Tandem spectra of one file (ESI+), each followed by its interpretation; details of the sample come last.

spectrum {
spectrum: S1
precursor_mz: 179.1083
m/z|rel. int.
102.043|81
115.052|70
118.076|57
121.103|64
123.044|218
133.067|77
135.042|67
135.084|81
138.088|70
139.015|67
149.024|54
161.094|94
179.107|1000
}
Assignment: Best ion formula, uncertain: C11H15O2+. RT = 4.7 min.
Candidates for C11H14O2 [M+H]+, with the chance of each: 2-Ethoxy-5-(1-propenyl)phenol, CC=Cc1ccc(OCC)c(O)c1 (29%) | Butyl benzoate, CCCCOC(=O)c1ccccc1 (4%) | not listed (67%)
Fragment ions: 179.107 precursor | 161.094 C11H13O+ | 135.042 C8H7O2+ | 123.044 C7H7O2+ | 115.052 C9H7+

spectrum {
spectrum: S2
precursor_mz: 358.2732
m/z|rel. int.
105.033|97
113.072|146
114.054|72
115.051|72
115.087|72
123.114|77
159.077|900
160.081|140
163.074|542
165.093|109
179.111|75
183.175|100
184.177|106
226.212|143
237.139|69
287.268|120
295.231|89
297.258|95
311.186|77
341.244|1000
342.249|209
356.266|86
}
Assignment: Best ion formula, uncertain: C18H36N3O4+. RT = 4.9 min.
Fragment ions: 341.244 C18H33N2O4+ | 287.268 C16H35N2O2+ | 183.175 C12H23O+ | 163.074 C10H11O2+ | 159.077 C6H11N2O3+ | 123.114 C9H15+ | 115.087 C5H11N2O+ | 115.051 C4H7N2O2+ | 114.054 C5H8NO2+ | 113.072 C5H9N2O+ | 105.033 C7H5O+

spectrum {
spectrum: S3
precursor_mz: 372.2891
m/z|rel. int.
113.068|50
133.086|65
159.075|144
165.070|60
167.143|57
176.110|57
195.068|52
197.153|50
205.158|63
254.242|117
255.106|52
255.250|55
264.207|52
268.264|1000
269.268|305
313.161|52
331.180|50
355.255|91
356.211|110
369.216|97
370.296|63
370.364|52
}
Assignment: C19H38N3O4+; most likely C19H37N3O4 as [M+H]+. No structure assigned. A better scan would help confirm this. RT = 5.1 min.
Fragment ions: 355.255 C19H35N2O4+ | 268.264 C17H34NO+ | 197.153 C12H21O2+ | 167.143 C11H19O+ | 165.070 C13H9+ | 159.075 C6H11N2O3+

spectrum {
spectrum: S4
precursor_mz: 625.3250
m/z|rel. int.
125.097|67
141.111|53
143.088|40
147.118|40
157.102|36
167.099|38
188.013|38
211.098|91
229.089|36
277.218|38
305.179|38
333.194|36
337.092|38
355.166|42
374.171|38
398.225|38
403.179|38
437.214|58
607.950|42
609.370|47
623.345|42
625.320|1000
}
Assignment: Best ion formula, uncertain: C30H50NaO12+. Another ion of the same compound would help confirm this. RT = 5.2 min

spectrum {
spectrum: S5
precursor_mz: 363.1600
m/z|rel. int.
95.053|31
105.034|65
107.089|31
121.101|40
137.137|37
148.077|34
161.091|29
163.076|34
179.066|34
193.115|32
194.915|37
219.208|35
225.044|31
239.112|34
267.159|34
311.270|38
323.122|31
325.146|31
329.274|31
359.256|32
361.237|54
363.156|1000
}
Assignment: Best ion formula, uncertain: C21H24NaO4+. Another ion of the same compound would help confirm this. RT = 5.6 min

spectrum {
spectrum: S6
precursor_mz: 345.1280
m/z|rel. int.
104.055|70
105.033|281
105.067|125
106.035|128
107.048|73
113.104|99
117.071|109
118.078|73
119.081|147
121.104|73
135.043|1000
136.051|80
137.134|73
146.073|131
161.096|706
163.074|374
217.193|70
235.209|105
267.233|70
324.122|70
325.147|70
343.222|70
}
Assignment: C20H22ClO3+; most likely C20H21ClO3 as [M+H]+. No structure assigned. RT = 6.3 min.
Candidates for C20H21ClO3 [M+H]+, with the chance of each: COc1ccc(C(=O)C(Cl)C(=O)c2ccc(C(C)(C)C)cc2)cc1 (43%) | not listed (57%)
Fragment ions: 163.074 C10H11O2+ | 161.096 C11H13O+ | 135.043 C8H7O2+ | 117.071 C9H9+ | 107.048 C7H7O+ | 105.033 C7H5O+

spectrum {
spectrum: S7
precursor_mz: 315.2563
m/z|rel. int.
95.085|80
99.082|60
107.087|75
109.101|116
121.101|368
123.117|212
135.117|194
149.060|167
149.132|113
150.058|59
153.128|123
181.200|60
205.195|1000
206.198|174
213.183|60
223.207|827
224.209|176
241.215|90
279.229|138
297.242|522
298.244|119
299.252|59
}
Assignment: C18H35O4+; most likely C18H34O4 as [M+H]+. No structure assigned. Class: Glycerolipids. RT = 6.4 min.
Fragment ions: 297.242 C18H33O3+ | 279.229 C18H31O2+ | 241.215 C15H29O2+ | 223.207 C15H27O+ | 213.183 C13H25O2+ | 205.195 C15H25+ | 153.128 C10H17O+ | 149.132 C11H17+ | 135.117 C10H15+ | 123.117 C9H15+ | 121.101 C9H13+ | 109.101 C8H13+ | 107.087 C8H11+ | 95.085 C7H11+

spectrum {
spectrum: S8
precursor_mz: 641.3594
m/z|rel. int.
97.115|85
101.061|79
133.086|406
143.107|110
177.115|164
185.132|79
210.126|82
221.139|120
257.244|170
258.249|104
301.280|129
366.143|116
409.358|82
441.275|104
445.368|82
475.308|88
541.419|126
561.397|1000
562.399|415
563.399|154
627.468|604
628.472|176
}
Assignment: Best ion formula, uncertain: C28H58NaO12S+. Another ion of the same compound would help confirm this. RT = 6.6 min

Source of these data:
Sample origin: Homo sapiens
Instrument: maXis
Preparation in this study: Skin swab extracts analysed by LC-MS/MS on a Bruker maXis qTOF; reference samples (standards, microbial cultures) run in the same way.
Sample metadata: material: skin swab
Title: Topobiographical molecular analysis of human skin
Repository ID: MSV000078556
